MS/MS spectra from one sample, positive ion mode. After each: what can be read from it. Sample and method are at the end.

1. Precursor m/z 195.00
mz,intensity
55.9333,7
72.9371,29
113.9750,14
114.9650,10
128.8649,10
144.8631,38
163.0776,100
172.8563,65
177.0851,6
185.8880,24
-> Likely inorganic or metal-containing ion. This scan alone may not settle the call. Elutes at 19.8 min.

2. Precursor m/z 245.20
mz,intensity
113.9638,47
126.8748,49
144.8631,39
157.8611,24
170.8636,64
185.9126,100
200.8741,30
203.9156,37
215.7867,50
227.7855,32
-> Likely inorganic or metal-containing ion. This scan alone may not settle the call. Elutes at 19.8 min.

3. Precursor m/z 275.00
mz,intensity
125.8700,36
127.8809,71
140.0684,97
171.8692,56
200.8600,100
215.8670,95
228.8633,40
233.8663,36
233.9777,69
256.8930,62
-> Likely inorganic or metal-containing ion. Elutes at 19.8 min.

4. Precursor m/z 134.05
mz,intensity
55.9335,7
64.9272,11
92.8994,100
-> Likely inorganic or metal-containing ion. Elutes at 19.8 min.

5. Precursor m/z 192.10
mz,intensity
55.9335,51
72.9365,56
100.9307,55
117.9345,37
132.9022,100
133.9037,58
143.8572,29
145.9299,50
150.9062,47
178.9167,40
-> Likely inorganic or metal-containing ion. Elutes at 19.8 min.

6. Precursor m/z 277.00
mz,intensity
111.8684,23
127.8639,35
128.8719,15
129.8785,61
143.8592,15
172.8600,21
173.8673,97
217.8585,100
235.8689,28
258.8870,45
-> Likely inorganic or metal-containing ion. Elutes at 19.8 min.

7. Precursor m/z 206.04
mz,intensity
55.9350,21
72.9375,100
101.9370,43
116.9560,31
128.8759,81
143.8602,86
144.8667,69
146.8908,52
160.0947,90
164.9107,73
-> Likely inorganic or metal-containing ion. Elutes at 19.9 min.

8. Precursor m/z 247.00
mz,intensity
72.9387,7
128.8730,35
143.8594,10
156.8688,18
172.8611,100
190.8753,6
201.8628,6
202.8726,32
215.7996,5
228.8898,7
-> Likely inorganic or metal-containing ion. Elutes at 19.9 min.

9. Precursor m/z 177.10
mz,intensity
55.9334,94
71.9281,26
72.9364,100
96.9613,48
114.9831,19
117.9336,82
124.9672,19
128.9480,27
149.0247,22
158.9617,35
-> Likely inorganic or metal-containing ion. Elutes at 19.9 min.

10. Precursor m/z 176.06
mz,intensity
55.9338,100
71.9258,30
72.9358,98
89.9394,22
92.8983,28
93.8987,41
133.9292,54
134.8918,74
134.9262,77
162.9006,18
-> Likely inorganic or metal-containing ion. Elutes at 20.0 min.

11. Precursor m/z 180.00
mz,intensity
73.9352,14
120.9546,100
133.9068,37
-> Likely inorganic or metal-containing ion. This scan alone may not settle the call. Elutes at 20.0 min.

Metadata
Species: Mus musculus
Mass spectrometer: ABI Sciex 5600 TripleTOF
Run details: material: serum; treatment: none (chow diet); genotype: Ahr heterozygous (Ahr+/-); chromatography: Reversed phase; ACQUITY UPLC BEH C18 (100 x 2.1mm,1.7um)
Project: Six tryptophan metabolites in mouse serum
